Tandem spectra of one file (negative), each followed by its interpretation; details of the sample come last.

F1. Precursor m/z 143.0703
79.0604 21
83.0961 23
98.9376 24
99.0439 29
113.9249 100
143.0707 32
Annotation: Likely inorganic or metal-containing ion. This scan alone may not settle the call. (p = 0.78) The spectrum may be mixed. Elutes at 15.0 min. CE 21.5.

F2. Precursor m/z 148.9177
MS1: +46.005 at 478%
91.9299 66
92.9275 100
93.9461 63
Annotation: Likely inorganic or metal-containing ion. This scan alone may not settle the call. (p = 0.78). Elutes at 15.0 min. CE 21.5.

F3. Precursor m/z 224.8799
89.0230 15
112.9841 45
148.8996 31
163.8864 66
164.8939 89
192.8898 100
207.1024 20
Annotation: Likely inorganic or metal-containing ion. (p = 0.80) The spectrum may be mixed. Elutes at 15.0 min. CE 21.5.

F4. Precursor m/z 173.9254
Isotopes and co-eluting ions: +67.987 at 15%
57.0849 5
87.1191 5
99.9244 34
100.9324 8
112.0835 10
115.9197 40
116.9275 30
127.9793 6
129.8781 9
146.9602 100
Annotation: Likely inorganic or metal-containing ion. (p = 0.80). Elutes at 15.0 min. CE 21.5.

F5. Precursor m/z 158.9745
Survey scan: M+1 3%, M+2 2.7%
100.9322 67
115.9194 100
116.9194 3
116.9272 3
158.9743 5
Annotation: Likely inorganic or metal-containing ion. (p = 0.80). Elutes at 15.0 min. CE 21.5.

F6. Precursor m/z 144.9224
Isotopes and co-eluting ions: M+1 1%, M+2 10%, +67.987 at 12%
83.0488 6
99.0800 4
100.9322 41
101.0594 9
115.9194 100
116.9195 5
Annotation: Likely inorganic or metal-containing ion. (p = 0.80). Elutes at 15.0 min. CE 21.5.

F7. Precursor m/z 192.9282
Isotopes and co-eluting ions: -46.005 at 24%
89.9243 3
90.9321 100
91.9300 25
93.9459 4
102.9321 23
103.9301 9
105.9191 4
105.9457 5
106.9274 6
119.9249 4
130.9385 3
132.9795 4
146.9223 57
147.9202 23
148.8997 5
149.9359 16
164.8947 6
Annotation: Likely inorganic or metal-containing ion. (p = 0.80). Elutes at 15.0 min. CE 21.5.

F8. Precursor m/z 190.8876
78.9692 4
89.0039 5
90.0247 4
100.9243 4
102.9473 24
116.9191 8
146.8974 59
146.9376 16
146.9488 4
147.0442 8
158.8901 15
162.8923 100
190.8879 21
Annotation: Likely inorganic or metal-containing ion. (p = 0.80) The spectrum may be mixed. Elutes at 15.0 min. CE 21.5.

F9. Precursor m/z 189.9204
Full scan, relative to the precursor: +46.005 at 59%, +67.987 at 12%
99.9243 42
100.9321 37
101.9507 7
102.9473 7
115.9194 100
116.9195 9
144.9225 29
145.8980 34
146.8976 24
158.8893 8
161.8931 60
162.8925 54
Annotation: Likely inorganic or metal-containing ion. (p = 0.80). Elutes at 15.0 min. CE 21.5.

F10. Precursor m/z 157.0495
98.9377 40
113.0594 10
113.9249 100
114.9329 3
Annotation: Likely inorganic or metal-containing ion. (p = 0.80) The spectrum may be mixed. Elutes at 15.0 min. CE 21.5.

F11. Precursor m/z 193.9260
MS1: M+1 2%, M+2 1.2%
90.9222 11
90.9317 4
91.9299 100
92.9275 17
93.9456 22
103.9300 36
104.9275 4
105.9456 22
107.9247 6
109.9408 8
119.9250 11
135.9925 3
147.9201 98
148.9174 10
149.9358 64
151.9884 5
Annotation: Likely inorganic or metal-containing ion. (p = 0.80). Elutes at 15.0 min. CE 21.5.

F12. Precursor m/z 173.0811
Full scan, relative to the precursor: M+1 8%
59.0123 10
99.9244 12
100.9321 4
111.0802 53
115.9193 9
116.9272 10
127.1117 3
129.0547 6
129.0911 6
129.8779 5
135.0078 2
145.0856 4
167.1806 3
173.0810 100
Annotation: Likely inorganic or metal-containing ion. This scan alone may not settle the call. (p = 0.78). Elutes at 15.0 min. CE 21.5.

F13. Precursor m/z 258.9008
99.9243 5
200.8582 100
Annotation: Likely inorganic or metal-containing ion. (p = 0.65). Elutes at 15.0 min. CE 21.5.

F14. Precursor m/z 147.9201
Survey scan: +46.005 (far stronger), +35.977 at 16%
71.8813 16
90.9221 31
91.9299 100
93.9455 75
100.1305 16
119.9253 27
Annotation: Likely inorganic or metal-containing ion. (p = 0.80). Elutes at 15.0 min. CE 21.5.

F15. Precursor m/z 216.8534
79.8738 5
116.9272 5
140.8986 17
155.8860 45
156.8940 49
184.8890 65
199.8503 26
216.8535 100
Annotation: Likely inorganic or metal-containing ion. (p = 0.80) The spectrum may be mixed. Elutes at 15.0 min. CE 21.5.

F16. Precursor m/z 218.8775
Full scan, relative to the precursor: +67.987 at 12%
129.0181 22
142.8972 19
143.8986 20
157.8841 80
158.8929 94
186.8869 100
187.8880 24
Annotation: Likely inorganic or metal-containing ion. (p = 0.80). Elutes at 15.0 min. CE 21.5.

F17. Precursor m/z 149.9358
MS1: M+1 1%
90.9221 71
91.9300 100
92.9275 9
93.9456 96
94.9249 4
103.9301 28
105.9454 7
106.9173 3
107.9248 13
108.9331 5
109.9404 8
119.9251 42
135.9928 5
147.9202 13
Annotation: Likely inorganic or metal-containing ion. (p = 0.80). Elutes at 15.1 min. CE 21.5.

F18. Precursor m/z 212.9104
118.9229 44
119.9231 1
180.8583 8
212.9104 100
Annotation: Likely inorganic or metal-containing ion. (p = 0.80). Elutes at 15.1 min. CE 21.5.

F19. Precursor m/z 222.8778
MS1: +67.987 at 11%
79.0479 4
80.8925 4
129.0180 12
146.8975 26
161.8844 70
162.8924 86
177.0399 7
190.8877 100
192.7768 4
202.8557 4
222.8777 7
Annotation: Likely inorganic or metal-containing ion. (p = 0.80). Elutes at 15.1 min. CE 21.5.

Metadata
Source: Solanum lycopersicum
Mass spectrometer: Thermo Q Exactive Plus Orbitrap
Preparation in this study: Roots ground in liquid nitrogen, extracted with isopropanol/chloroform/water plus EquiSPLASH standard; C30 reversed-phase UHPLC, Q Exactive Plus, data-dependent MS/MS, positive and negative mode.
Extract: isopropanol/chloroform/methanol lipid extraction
Strain: Moneymaker
Treatment: hypoxia (48 h waterlogging)
Method: C30 reversed phase, negative mode
Material: roots
Title: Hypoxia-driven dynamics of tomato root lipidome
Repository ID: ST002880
